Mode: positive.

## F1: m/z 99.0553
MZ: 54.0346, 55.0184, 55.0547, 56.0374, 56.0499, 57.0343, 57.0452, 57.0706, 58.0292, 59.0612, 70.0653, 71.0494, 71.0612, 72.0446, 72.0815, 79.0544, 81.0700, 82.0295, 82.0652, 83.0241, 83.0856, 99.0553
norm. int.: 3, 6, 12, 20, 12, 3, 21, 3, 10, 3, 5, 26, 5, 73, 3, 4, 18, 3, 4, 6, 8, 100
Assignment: C4H7N2O+; most likely C4H6N2O as [M+H]+. No structure assigned. (p = 0.89). Eluted at 0.0 min.

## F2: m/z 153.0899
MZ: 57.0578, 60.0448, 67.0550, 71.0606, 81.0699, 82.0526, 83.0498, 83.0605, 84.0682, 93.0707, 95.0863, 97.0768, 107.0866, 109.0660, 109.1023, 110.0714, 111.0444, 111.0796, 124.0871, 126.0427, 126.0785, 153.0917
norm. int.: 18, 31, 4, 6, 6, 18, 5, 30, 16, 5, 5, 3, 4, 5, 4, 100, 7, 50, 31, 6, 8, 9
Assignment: C9H13O2+; most likely C9H12O2 as [M+H]+. No structure assigned. (p = 0.74). Eluted at 0.0 min.

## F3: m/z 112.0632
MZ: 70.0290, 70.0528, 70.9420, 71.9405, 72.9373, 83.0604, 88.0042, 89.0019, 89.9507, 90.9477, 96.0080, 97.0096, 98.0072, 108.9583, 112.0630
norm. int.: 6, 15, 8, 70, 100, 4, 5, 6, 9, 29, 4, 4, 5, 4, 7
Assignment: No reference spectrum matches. No formula scored well. Mass differences fit C2H2O to 70.0528. By mass alone: 70.0290 C3H4NO+. Eluted at 0.1 min.

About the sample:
Species: Mus musculus
Acquired on: Q Exactive
Health: healthy
Treatment: air (control)
Method: RPLC positive mode Q Exactive
Genotype: Ldlr knockout
Material: feces
Medium: high-fat diet
Time: age 15 weeks
Dataset: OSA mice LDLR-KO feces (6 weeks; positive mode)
